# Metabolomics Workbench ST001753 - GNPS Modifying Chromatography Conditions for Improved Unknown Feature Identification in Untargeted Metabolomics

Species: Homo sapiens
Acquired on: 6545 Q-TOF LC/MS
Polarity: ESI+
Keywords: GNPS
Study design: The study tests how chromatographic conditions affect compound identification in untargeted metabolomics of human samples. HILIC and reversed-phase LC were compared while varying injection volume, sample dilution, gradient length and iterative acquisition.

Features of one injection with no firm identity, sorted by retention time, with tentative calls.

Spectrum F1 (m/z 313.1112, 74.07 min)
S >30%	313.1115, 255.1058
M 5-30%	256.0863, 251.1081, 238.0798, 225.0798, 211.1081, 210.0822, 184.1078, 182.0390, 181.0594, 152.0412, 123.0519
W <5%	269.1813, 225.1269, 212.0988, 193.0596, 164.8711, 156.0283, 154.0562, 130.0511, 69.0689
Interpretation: Tentative composition C10H18N4NaO6+. Estimated probability 0.68.
Fragment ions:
313.1115 C10H18N4NaO6+ (precursor)
255.1058 C8H16N4NaO4+ loss of C2H2O2
238.0798 C8H13N3NaO4+ loss of C2H5NO2
212.0988 C7H15N3NaO3+
184.1078 C8H14N3O2+
156.0283 C6H6NO4+
130.0511 C6H7N2Na+•
69.0689 C5H9+
Ranked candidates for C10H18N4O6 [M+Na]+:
Argininosuccinic acid, N=C(NCCCC(N)C(=O)O)NC(CC(=O)O)C(=O)O (0.10)
NC(=O)CN(CCN(CC(N)=O)CC(=O)O)CC(=O)O (0.05)
none of these (0.85)

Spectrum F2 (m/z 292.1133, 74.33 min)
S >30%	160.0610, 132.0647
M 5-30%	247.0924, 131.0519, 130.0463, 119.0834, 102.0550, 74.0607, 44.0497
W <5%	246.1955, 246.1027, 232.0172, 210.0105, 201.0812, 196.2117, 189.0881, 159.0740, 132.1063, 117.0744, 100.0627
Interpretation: Tentatively NC(=O)CN(CCN(CC(=O)O)CC(=O)O)CC(=O)O or a related isomer (C10H17N3O7, [M+H]+). Class: Carboxylic acids and derivatives. Estimated probability 0.51.
Fragment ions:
247.0924 C9H15N2O6+ loss of CH3NO
189.0881 C7H13N2O4+
160.0610 C6H10NO4+
132.0647 C5H10NO3+
102.0550 C4H8NO2+
74.0607 C3H8NO+
44.0497 C2H6N+
Ranked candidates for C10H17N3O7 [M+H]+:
NC(=O)CN(CCN(CC(=O)O)CC(=O)O)CC(=O)O (0.38)
none of these (0.62)

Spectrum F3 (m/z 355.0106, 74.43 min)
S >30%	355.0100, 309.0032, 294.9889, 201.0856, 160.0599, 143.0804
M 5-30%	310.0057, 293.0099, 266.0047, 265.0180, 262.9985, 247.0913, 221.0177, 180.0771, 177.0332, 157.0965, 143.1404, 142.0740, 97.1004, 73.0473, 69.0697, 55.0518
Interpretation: Mass differences fit C2H4O2 to 294.9889. Small ions: 97.1004 C7H13+, 69.0697 C5H9+. Formula: undetermined. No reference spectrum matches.

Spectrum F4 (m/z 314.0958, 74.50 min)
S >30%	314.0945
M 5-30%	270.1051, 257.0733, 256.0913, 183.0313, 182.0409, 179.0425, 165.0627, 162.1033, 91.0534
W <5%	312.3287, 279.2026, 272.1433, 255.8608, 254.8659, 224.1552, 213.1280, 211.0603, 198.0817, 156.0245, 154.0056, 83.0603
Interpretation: Mass differences fit CO2 to 270.1051. Small ions: 83.0603 C4H7N2+. Formula: undetermined. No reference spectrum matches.

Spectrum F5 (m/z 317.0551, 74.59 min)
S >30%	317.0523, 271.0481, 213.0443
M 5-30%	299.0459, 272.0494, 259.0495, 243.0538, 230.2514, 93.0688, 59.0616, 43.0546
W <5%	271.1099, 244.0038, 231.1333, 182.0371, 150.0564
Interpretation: Mass differences fit H2O to 299.0459, C2H2O3 to 243.0538. Small ions: 59.0616 C2H7N2+, 43.0546 C3H7+. Tentative formulas, best first: C10H13N4O6S+ (score 0.42, explains 78%). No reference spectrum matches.

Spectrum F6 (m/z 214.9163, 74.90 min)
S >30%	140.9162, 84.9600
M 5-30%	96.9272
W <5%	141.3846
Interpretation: Likely inorganic or metal-containing ion. Estimated probability 0.80.

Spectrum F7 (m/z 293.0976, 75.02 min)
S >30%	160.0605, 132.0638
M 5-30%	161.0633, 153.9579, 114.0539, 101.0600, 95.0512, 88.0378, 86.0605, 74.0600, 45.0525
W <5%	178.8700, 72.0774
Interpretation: Tentative composition C10H17N2O8+. The call may need more than this one scan. Estimated probability 0.62.
Fragment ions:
160.0605 C6H10NO4+
114.0539 C5H8NO2+
101.0600 C5H9O2+
86.0605 C4H8NO+
74.0600 C3H8NO+
Ranked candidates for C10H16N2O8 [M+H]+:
EDTA, O=C(O)CN(CCN(CC(=O)O)CC(=O)O)CC(=O)O (0.42)
none of these (0.58)

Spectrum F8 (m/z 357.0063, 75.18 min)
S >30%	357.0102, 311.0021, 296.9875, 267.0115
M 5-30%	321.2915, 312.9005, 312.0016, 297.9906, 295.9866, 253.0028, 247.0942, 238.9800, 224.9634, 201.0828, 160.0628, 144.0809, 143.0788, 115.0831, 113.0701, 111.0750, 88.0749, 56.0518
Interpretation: Mass differences fit CH2O2 to 311.0021, C2H4O2 to 296.9875, C5H8O4 to 224.9634. Small ions: 144.0809 C10H10N+, 88.0749 C4H10NO+. Formula: undetermined. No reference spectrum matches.

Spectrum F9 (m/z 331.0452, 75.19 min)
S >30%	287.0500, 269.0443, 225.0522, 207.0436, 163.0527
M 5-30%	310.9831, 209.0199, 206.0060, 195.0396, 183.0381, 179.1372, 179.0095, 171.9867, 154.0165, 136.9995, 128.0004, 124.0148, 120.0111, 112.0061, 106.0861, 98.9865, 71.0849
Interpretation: Likely calcium adduct ion: CaC10H15N2O8+. This scan alone may not settle the call. Estimated probability 0.73.

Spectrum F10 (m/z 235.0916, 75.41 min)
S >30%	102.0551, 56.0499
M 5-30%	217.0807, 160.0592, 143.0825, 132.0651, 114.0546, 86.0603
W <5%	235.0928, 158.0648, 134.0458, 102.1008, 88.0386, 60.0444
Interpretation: Tentatively Ethylenediaminetriacetic acid, O=C(O)CNCCN(CC(=O)O)CC(=O)O (C8H14N2O6, [M+H]+). Class: Carboxylic acids and derivatives. Estimated probability 0.70.
Fragment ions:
235.0928 C8H15N2O6+ (precursor)
217.0807 C8H13N2O5+ loss of H2O
160.0592 C6H10NO4+ loss of C2H5NO2
143.0825 C6H11N2O2+ loss of C2H4O4
132.0651 C5H10NO3+
114.0546 C5H8NO2+
102.0551 C4H8NO2+
88.0386 C3H6NO2+
86.0603 C4H8NO+
60.0444 C2H6NO+
56.0499 C3H6N+
Ranked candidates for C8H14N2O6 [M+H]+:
Ethylenediaminetriacetic acid, O=C(O)CNCCN(CC(=O)O)CC(=O)O (0.70)
none of these (0.30)

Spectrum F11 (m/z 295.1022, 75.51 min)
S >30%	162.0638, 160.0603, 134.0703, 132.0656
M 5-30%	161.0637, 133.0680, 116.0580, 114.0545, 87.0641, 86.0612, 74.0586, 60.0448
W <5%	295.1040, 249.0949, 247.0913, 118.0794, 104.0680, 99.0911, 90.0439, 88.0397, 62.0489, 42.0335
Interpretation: Small ions: 132.0656 C5H10NO3+, 114.0545 C5H8NO2+, 86.0612 C4H8NO+, 60.0448 C2H6NO+. Tentative formulas, best first: C12H15N4O5+ (score 0.15, explains 75%). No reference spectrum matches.

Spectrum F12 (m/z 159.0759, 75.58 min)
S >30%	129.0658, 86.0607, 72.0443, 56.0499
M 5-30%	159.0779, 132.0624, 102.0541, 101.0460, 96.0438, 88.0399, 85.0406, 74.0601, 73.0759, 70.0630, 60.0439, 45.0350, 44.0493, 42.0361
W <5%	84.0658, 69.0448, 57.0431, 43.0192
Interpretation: Ion C6H11N2O3+, likely [M+H]+ of C6H10N2O3; structure open. Estimated probability 0.85.
Fragment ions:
159.0779 C6H11N2O3+ (precursor)
129.0658 C5H9N2O2+ loss of CH2O
102.0541 C4H8NO2+ loss of C2H3NO
96.0438 C5H6NO+ loss of CH5NO2
88.0399 C3H6NO2+ loss of C3H5NO
86.0607 C4H8NO+ loss of C2H3NO2
85.0406 C3H5N2O+ loss of C3H6O2
74.0601 C3H8NO+ loss of C3H3NO2
73.0759 C3H9N2+ loss of C3H2O3
72.0443 C3H6NO+ loss of C3H5NO2
60.0439 C2H6NO+ loss of C4H5NO2
56.0499 C3H6N+
44.0493 C2H6N+

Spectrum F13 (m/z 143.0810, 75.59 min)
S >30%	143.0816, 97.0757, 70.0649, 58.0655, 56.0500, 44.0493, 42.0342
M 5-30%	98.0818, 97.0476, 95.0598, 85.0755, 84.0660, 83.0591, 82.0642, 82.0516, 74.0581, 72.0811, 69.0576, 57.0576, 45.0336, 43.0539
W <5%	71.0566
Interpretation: Ion C6H11N2O2+, likely [M+H]+ of C6H10N2O2; structure open. Estimated probability 0.71.
Fragment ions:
143.0816 C6H11N2O2+ (precursor)
97.0757 C5H9N2+ loss of CH2O2
95.0598 C5H7N2+ loss of CH4O2
85.0755 C4H9N2+ loss of C2H2O2
83.0591 C4H7N2+ loss of C2H4O2
82.0642 C5H8N+ loss of CH3NO2
72.0811 C4H10N+ loss of C2HNO2
70.0649 C4H8N+ loss of C2H3NO2
58.0655 C3H8N+ loss of C3H3NO2
56.0500 C3H6N+ loss of C3H5NO2
45.0336 C2H5O+ loss of C4H6N2O
44.0493 C2H6N+ loss of C4H5NO2
43.0539 C3H7+
42.0342 C2H4N+

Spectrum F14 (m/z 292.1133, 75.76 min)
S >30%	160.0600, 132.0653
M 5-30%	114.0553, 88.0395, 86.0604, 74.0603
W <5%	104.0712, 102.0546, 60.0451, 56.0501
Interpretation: Tentatively NC(=O)CN(CCN(CC(=O)O)CC(=O)O)CC(=O)O or a related isomer (C10H17N3O7, [M+H]+). Estimated probability 0.51.
Fragment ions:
160.0600 C6H10NO4+
132.0653 C5H10NO3+
114.0553 C5H8NO2+
102.0546 C4H8NO2+
88.0395 C3H6NO2+
86.0604 C4H8NO+
74.0603 C3H8NO+
Ranked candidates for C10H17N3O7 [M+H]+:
NC(=O)CN(CCN(CC(=O)O)CC(=O)O)CC(=O)O (0.40)
none of these (0.60)

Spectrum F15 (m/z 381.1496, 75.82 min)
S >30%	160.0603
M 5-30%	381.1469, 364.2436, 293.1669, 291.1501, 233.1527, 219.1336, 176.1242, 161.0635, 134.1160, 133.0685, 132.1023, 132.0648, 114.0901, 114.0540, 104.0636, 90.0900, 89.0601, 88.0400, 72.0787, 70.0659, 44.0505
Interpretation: Tentatively EGTA, O=C(O)CN(CCOCCOCCN(CC(=O)O)CC(=O)O)CC(=O)O (C14H24N2O10, [M+H]+). Estimated probability 0.58.
Fragment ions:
381.1469 C14H25N2O10+ (precursor)
219.1336 C9H19N2O4+
160.0603 C6H10NO4+
132.1023 C6H14NO2+
132.0648 C5H10NO3+
114.0901 C6H12NO+
114.0540 C5H8NO2+
90.0900 C4H12NO+
89.0601 C4H9O2+
88.0400 C3H6NO2+
70.0659 C4H8N+
44.0505 C2H6N+
Ranked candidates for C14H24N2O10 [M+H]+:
EGTA, O=C(O)CN(CCOCCOCCN(CC(=O)O)CC(=O)O)CC(=O)O (0.58)
CC(OCCN(CC(=O)O)CC(=O)O)OCCN(CC(=O)O)CC(=O)O (0.04)
none of these (0.38)

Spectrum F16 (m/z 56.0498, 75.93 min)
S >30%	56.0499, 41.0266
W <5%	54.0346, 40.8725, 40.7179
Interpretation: Tentative composition C3H6N+. May be an in-source fragment. Estimated probability 0.82.

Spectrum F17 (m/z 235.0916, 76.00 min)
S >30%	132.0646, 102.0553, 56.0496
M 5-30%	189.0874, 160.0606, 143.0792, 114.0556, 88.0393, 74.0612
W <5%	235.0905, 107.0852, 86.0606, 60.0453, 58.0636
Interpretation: [M+H]+ of C8H14N2O6, probably Ethylenediaminetriacetic acid, O=C(O)CNCCN(CC(=O)O)CC(=O)O. Estimated probability 0.70.
Fragment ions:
235.0905 C8H15N2O6+ (precursor)
189.0874 C7H13N2O4+ loss of CH2O2
160.0606 C6H10NO4+ (piece *CCN(CC(=O)O)CC(=O)O)
132.0646 C5H10NO3+
114.0556 C5H8NO2+
102.0553 C4H8NO2+ (piece *CCNCC(=O)O)
88.0393 C3H6NO2+
86.0606 C4H8NO+
74.0612 C3H8NO+
56.0496 C3H6N+
Ranked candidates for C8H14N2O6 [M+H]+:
Ethylenediaminetriacetic acid, O=C(O)CNCCN(CC(=O)O)CC(=O)O (0.70)
none of these (0.30)

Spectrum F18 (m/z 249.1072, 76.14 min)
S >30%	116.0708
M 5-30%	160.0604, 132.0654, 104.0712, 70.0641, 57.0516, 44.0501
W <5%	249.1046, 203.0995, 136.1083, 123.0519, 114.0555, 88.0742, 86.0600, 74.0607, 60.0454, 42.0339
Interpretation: Tentatively 2-[2-[bis(carboxymethyl)amino]ethyl-methylamino]acetic acid, CN(CCN(CC(=O)O)CC(=O)O)CC(=O)O or a related isomer (C9H16N2O6, [M+H]+). Estimated probability 0.51.
Fragment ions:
160.0604 C6H10NO4+ loss of C3H7NO2
132.0654 C5H10NO3+
116.0708 C5H10NO2+
114.0555 C5H8NO2+
104.0712 C4H10NO2+
74.0607 C3H8NO+
70.0641 C4H8N+
44.0501 C2H6N+
Ranked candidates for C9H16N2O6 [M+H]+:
2-[2-[bis(carboxymethyl)amino]ethyl-methylamino]acetic acid, CN(CCN(CC(=O)O)CC(=O)O)CC(=O)O (0.30)
CC(NCCN(CC(=O)O)CC(=O)O)C(=O)O (in silico) (0.06)
none of these (0.64)

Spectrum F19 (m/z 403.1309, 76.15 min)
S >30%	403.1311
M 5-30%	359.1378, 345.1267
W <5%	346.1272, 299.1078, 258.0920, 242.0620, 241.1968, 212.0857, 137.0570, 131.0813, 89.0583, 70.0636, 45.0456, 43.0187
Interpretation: [M+Na]+ of C14H24N2O10, probably EGTA, O=C(O)CN(CCOCCOCCN(CC(=O)O)CC(=O)O)CC(=O)O. Estimated probability 0.87.
Fragment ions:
403.1311 C14H24N2NaO10+ (precursor)
242.0620 C8H13NNaO6+
137.0570 C6H10NaO2+
131.0813 C5H11N2O2+
43.0187 C2H3O+
Ranked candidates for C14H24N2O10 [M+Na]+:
EGTA, O=C(O)CN(CCOCCOCCN(CC(=O)O)CC(=O)O)CC(=O)O (0.87)
O=C(O)CN(CC(=O)O)CC(O)CCC(O)CN(CC(=O)O)CC(=O)O (0.04)
none of these (0.09)

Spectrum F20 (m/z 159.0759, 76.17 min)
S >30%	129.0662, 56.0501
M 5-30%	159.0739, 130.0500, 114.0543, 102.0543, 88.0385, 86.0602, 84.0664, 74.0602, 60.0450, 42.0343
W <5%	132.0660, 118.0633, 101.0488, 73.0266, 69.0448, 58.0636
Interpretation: Ion C6H11N2O3+, likely [M+H]+ of C6H10N2O3; structure open. Estimated probability 0.85.
Fragment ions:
130.0500 C5H8NO3+ loss of CH3N
129.0662 C5H9N2O2+ loss of CH2O
114.0543 C5H8NO2+ loss of CH3NO
102.0543 C4H8NO2+ loss of C2H3NO
88.0385 C3H6NO2+ loss of C3H5NO
86.0602 C4H8NO+ loss of C2H3NO2
74.0602 C3H8NO+ loss of C3H3NO2
60.0450 C2H6NO+ loss of C4H5NO2
56.0501 C3H6N+
42.0343 C2H4N+

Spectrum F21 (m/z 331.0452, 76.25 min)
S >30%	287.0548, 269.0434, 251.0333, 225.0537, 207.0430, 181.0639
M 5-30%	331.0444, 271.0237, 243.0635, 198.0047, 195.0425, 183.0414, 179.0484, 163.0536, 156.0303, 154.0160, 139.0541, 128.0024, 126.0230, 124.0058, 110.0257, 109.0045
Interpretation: Likely calcium adduct ion: CaC10H15N2O8+. Estimated probability 0.79.

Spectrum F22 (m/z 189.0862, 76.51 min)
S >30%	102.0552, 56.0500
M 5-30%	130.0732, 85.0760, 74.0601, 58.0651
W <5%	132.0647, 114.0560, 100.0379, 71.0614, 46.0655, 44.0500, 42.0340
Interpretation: Ion C7H13N2O4+, likely [M+H]+ of C7H12N2O4; structure open. Class: Carboxylic acids and derivatives. Estimated probability 0.82.
Fragment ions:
132.0647 C5H10NO3+ loss of C2H3NO
102.0552 C4H8NO2+ loss of C3H5NO2
85.0760 C4H9N2+
74.0601 C3H8NO+
58.0651 C3H8N+
56.0500 C3H6N+
Ranked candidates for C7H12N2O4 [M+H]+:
2-[3-(carboxymethyl)imidazolidin-1-yl]acetic acid, O=C(O)CN1CCN(CC(=O)O)C1 (0.14)
none of these (0.86)
